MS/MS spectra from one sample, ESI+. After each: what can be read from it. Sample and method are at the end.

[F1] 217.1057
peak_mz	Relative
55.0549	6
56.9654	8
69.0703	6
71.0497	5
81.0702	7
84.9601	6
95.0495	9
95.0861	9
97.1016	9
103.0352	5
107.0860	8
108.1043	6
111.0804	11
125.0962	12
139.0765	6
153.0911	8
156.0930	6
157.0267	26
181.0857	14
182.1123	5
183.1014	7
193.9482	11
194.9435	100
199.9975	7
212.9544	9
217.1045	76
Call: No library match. No formula scored well. Neutral losses: 2 H2O to 181.0857. Small ions: 107.0860 C8H11+, 97.1016 C7H13+, 95.0861 C7H11+, 95.0495 C6H7O+, 81.0702 C6H9+, 71.0497 C4H7O+, 69.0703 C5H9+, 55.0549 C4H7+. RT 1.2 min.

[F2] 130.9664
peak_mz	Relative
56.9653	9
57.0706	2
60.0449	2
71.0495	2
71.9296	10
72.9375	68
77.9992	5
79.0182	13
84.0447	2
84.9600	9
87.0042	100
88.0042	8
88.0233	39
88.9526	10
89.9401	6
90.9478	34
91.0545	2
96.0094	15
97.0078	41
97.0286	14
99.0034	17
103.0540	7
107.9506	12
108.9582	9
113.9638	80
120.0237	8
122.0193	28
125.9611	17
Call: Reads as iron adduct ion (FeC2H5NO2+). RT 1.2 min.

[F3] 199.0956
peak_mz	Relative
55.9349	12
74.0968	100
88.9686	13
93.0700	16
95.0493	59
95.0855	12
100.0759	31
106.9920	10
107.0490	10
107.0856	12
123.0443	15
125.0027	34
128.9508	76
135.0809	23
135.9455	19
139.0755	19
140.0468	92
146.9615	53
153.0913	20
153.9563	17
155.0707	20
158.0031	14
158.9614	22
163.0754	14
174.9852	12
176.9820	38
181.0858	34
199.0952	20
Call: C10H15O4+; most likely C10H14O4 as [M+H]+. No structure assigned. Much of the strong signal is not assigned to this ion. RT 1.2 min.

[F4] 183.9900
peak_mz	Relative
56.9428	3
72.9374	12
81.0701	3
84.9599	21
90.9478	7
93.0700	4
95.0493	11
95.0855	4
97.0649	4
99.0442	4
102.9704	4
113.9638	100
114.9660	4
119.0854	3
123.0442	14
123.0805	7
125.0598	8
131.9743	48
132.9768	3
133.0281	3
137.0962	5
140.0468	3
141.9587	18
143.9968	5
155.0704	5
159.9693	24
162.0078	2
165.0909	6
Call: Likely inorganic or metal-containing ion. This scan alone may not settle the call. RT 1.2 min.

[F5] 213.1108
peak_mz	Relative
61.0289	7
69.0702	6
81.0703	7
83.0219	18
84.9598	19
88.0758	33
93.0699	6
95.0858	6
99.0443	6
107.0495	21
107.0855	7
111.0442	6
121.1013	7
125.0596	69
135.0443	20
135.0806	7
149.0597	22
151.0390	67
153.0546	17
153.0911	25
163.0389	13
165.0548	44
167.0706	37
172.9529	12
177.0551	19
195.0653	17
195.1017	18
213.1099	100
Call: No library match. No formula scored well. Neutral losses: H2O to 195.1017, C2H4O2 to 153.0911. Small ions: 121.1013 C9H13+, 107.0855 C8H11+, 107.0495 C7H7O+, 95.0858 C7H11+, 93.0699 C7H9+, 88.0758 C4H10NO+, 81.0703 C6H9+, 69.0702 C5H9+, 61.0289 C2H5O2+. RT 1.3 min.

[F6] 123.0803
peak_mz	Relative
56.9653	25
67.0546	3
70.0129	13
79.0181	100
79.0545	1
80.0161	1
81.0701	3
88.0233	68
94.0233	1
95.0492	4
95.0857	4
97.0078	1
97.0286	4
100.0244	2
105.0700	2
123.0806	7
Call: C8H11O+; most likely C8H10O as [M+H]+. No structure assigned. Much of the strong signal is not assigned to this ion. RT 1.3 min.

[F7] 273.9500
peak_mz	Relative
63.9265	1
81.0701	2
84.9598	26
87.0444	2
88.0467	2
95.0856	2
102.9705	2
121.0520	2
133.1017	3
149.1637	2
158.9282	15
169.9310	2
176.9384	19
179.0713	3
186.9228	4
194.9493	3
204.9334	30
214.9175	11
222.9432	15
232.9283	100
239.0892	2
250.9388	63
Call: Likely inorganic or metal-containing ion. RT 1.3 min.

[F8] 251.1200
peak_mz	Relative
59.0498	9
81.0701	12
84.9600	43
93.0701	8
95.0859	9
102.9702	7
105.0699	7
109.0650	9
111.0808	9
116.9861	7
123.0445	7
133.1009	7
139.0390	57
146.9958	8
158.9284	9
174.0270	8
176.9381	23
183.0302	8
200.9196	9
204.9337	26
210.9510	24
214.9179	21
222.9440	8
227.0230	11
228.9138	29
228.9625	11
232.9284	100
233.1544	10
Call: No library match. No formula scored well. Small ions: 133.1009 C10H13+, 111.0808 C7H11O+, 105.0699 C8H9+, 95.0859 C7H11+, 93.0701 C7H9+, 81.0701 C6H9+, 59.0498 C3H7O+. RT 1.3 min.

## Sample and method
Organism: Homo sapiens
Mass spectrometer: Q Exactive
Method: C18 positive ESI, Q Exactive
Extract: ethanol-water (9:1)
Clinical group: healthy
Material: nasal cavity
Title: Amerindians UrbanizationGradient
